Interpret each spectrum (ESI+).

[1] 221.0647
(203.0623,114)
(186.0489,102)
(185.0458,999) C8H9O5+
(177.1292,133)
(175.0706,316)
(175.0231,252) C6H7O6+
(157.0489,719) C7H9O4+
(157.0137,445) C6H5O5+
(139.0025,188)
(130.0247,128)
(129.0194,385) C5H5O4+
(116.1197,52)
(111.0024,138)
Assignment: Ion C8H13O7+, likely [M+H]+ of C8H12O7; structure open. A better scan would help confirm this. Elutes at 1.6 min.

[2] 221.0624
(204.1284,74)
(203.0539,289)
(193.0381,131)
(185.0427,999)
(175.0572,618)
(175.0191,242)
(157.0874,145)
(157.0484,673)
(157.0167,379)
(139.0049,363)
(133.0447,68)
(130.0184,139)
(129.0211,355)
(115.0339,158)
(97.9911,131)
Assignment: Neutral losses: 2 H2O to 185.0427, CH2O2 to 175.0572. Elutes at 1.7 min.

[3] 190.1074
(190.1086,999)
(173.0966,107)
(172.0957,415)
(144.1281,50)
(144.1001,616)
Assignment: Composition C8H16NO4+; not identified further. A better scan would help confirm this. Elutes at 2.2 min.

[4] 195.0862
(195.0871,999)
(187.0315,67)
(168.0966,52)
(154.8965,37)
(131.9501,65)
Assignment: Ion formula probably C7H15O6+. Elutes at 2.4 min.

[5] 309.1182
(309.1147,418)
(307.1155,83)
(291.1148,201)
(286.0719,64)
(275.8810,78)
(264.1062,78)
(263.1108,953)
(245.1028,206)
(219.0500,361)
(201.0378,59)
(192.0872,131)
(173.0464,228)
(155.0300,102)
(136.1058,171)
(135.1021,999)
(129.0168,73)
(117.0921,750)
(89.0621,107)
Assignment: Neutral losses: CH2O2 + H2O to 245.1028. Small ions: 135.1021 C6H15O3+, 117.0921 C6H13O2+. Elutes at 2.4 min.

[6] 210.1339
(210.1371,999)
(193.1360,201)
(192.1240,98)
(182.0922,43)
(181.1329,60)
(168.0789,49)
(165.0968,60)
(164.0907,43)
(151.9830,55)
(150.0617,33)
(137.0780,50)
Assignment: Ion formula probably C9H16N5O+. Elutes at 2.6 min.

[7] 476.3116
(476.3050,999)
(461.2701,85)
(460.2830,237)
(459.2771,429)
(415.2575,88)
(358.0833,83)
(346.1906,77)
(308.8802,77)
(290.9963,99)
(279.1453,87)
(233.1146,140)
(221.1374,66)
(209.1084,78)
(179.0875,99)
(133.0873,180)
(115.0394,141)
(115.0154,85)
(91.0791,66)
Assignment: Tentative formulas, best first: C26H42N3O5+, score 0.09. Small ions: 115.0394 C5H7O3+. Elutes at 2.7 min.

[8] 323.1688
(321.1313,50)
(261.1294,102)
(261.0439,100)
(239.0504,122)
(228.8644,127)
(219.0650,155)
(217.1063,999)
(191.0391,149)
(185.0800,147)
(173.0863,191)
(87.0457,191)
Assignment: Ion formula probably C14H27O8+. A better scan would help confirm this. Elutes at 2.8 min.

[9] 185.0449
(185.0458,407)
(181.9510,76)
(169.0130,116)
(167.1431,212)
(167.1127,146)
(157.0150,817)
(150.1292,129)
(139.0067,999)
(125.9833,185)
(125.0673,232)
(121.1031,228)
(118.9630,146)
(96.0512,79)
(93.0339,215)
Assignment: Composition C8H9O5+; not identified further. A better scan would help confirm this. Much of the strong signal is not assigned to this ion. Elutes at 2.8 min.

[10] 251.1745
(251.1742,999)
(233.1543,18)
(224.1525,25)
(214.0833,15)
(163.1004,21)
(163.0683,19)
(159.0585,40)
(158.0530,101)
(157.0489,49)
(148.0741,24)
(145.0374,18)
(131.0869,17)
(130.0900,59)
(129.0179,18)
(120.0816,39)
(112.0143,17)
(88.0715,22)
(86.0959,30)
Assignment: Ion formula probably C14H23N2O2+. A better scan would help confirm this. Elutes at 2.9 min.

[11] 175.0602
(158.0528,65)
(157.0489,999) C7H9O4+
(133.0500,129) C5H9O4+
(129.0176,138) C5H5O4+
Assignment: Ion C7H11O5+, likely [M+H]+ of C7H10O5; structure open. Elutes at 2.9 min.

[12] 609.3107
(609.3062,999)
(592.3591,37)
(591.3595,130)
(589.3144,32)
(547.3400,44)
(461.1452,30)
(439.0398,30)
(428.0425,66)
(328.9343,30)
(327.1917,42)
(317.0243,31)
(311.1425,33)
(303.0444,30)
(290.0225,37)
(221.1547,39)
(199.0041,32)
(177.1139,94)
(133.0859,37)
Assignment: Ion formula probably C26H50NaO14+. Another ion of the same compound would help confirm this. Elutes at 3.0 min.

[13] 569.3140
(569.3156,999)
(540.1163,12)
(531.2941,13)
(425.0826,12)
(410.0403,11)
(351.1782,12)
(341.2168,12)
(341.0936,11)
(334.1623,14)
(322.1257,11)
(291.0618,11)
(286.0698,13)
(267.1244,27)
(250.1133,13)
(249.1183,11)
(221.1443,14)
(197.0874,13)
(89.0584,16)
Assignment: Composition C24H50NaO13+; not identified further. Another ion of the same compound would help confirm this. Elutes at 3.0 min.

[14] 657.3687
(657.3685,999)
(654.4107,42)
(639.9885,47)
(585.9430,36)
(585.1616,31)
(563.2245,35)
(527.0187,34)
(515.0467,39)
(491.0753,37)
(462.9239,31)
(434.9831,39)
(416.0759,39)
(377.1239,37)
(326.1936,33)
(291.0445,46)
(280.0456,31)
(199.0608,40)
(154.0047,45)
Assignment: Ion formula probably C28H58NaO15+. Another ion of the same compound would help confirm this. Elutes at 3.1 min.

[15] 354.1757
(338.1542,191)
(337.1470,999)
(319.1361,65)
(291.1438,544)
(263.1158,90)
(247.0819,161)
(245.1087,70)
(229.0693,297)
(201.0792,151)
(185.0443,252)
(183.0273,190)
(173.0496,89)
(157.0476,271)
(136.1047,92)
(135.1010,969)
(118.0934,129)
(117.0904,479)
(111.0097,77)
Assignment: Ion formula probably C14H28NO9+. Another ion of the same compound would help confirm this. Elutes at 3.2 min.

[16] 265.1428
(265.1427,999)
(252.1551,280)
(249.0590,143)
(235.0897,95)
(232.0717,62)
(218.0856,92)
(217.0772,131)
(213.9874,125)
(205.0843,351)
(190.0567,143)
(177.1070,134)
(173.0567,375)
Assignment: Ion formula probably C15H21O4+. Elutes at 3.2 min.

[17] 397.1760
(397.1758,999) C22H25N2O5+ precursor
(395.2094,180)
(378.9438,72)
(375.2010,113)
(372.2424,35)
(364.1716,100)
(341.0072,88)
(338.1535,98) C21H22O4+•
(337.9935,57)
(293.1425,96) C19H19NO2+•
(261.1205,115)
(246.2083,55)
(224.0977,105)
(208.0754,109) C14H10NO+
(193.1200,98) C7H17N2O4+
(137.0605,500) C8H9O2+
Assignment: Ion formula probably C22H25N2O5+. Elutes at 3.3 min.
Possible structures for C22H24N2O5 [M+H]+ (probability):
COc1ccc(-c2cc(CC3(NCc4ccc(OC)cc4O)COC3)no2)cc1: 0.34
COc1ccc(CNC2(Cc3cc(COc4ccccc4)on3)COC2)c(O)c1: 0.08
something else: 0.58

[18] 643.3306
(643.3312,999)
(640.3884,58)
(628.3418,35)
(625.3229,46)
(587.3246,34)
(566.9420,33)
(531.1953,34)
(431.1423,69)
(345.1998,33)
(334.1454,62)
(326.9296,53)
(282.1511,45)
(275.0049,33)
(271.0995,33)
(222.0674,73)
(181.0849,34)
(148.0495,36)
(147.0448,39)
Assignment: Ion formula probably C27H56KO14+. Another ion of the same compound would help confirm this. Elutes at 3.3 min.

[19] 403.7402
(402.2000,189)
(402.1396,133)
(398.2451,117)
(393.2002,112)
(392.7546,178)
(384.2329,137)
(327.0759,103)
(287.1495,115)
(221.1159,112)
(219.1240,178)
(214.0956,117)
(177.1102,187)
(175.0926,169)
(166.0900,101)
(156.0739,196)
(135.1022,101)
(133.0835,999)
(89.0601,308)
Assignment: Small ions: 135.1022 C6H15O3+, 89.0601 C4H9O2+. Elutes at 3.4 min.

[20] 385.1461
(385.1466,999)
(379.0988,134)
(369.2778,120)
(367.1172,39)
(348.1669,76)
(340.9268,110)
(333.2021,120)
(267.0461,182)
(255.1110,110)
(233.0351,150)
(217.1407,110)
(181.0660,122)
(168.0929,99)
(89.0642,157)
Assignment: Composition C16H26NaO9+; not identified further. Another ion of the same compound would help confirm this. Elutes at 3.4 min.

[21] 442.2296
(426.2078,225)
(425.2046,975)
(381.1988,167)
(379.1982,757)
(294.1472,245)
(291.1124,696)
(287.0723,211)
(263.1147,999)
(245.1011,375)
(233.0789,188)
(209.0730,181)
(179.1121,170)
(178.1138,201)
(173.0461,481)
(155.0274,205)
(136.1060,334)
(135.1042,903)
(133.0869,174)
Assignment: Neutral losses: NH3 to 425.2046. Small ions: 133.0869 C6H13O3+. Elutes at 3.5 min.

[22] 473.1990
(473.1988,999) C20H34NaO11+ precursor
(469.1787,15)
(457.2999,87)
(457.1799,17)
(438.2469,15)
(375.2079,21)
(340.1480,19)
(324.1245,17)
(307.1495,15)
(247.0222,16)
(233.0666,15) C9H13O7+
(201.0828,15)
(177.1200,17)
(167.0677,15) C7H12NaO3+
(133.0862,30) C6H13O3+
(131.1063,50) C7H15O2+
(129.0515,17) C4H10NaO3+
(89.0589,19) C4H9O2+
Assignment: Ion C20H34NaO11+, likely [M+Na]+ of C20H34O11; structure open. Another ion of the same compound would help confirm this. Elutes at 3.6 min.

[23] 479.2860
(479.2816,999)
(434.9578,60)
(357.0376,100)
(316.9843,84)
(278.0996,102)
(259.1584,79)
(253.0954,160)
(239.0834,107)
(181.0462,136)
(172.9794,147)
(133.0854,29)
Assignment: Ion formula probably C21H44NaO10+. Another ion of the same compound would help confirm this. Elutes at 3.6 min.

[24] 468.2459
(451.2151,339) C20H35O11+
(437.2331,181)
(434.2253,181)
(433.2065,999) C20H33O10+
(390.1813,178)
(381.2148,257)
(371.2244,198)
(349.1764,240)
(324.1730,233)
(323.1647,181)
(261.1302,267)
(235.1172,308) C10H19O6+
(217.1025,513) C17H13+
(209.0949,171) C15H13O+
(199.0898,157)
(173.0827,612) C11H11NO+•
(155.0734,363) C11H9N+•
(87.0454,192) C4H7O2+
Assignment: Ion formula probably C20H38NO11+. A better scan would help confirm this. Elutes at 3.6 min.

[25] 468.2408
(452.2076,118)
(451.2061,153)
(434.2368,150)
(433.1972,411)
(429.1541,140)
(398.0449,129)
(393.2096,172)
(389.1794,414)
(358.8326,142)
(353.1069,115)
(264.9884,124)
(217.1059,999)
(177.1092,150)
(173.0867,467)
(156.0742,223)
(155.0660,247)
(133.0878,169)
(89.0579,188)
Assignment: Ion formula probably C20H38NO11+. A better scan would help confirm this. Elutes at 3.6 min.

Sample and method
Species: Homo sapiens
MS platform: maXis
Preparation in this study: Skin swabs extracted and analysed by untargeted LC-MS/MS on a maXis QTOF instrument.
Clinical group: psoriasis
Material: skin swab
Study: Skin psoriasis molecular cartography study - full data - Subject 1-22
Keywords: Skin, Psoriasis
